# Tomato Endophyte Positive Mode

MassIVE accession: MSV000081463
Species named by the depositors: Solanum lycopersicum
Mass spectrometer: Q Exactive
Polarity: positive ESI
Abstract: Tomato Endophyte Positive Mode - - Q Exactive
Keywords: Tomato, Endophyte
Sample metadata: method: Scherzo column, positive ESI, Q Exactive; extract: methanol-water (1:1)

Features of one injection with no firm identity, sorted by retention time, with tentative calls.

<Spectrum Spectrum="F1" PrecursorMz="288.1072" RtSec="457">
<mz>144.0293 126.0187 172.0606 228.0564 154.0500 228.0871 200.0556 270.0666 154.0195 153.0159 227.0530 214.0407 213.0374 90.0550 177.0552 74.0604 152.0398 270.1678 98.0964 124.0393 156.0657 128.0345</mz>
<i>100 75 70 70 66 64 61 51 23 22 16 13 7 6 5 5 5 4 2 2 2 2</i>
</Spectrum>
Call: Tentative composition C12H18NO7+. Another ion of the same compound would help confirm this.
Fragment ions: 228.0871 C10H14NO5+ (loss of C2H4O2); 200.0556 C8H10NO5+ (loss of C4H8O2); 177.0552 C10H9O3+ (loss of C2H9NO4); 172.0606 C7H10NO4+ (loss of C5H8O3); 154.0500 C7H8NO3+ (loss of C5H10O4); 144.0293 C5H6NO4+ (loss of C7H12O3); 126.0187 C5H4NO3+ (loss of C7H14O4); 90.0550 C3H8NO2+ (loss of C9H10O5); 74.0604 C3H8NO+

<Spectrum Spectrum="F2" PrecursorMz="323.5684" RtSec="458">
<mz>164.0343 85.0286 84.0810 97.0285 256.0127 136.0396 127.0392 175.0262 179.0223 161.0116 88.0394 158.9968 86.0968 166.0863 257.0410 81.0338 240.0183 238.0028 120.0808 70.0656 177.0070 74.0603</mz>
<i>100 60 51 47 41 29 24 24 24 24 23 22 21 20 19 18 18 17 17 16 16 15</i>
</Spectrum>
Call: Low-mass fragments fit 120.0808 C8H10N+, 97.0285 C5H5O2+, 88.0394 C3H6NO2+, 86.0968 C5H12N+, 85.0286 C4H5O2+, 84.0810 C5H10N+, 81.0338 C5H5O+, 74.0603 C3H8NO+, 70.0656 C4H8N+.

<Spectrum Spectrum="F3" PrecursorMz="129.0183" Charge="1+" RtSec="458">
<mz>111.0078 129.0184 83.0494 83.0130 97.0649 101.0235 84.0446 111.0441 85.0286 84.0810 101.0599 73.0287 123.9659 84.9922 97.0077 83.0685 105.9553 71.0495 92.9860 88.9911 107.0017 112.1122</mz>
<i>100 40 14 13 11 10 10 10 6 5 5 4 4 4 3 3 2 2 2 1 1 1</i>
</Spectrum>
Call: C5H5O4+; most likely C5H4O4 as [M+H]+. No structure assigned.
Fragment ions: 129.0184 C5H5O4+ (precursor); 111.0078 C5H3O3+ (loss of H2O); 101.0235 C4H5O3+ (loss of CO); 85.0286 C4H5O2+ (loss of CO2); 83.0130 C4H3O2+ (loss of CH2O2); 73.0287 C3H5O2+ (loss of C2O2)
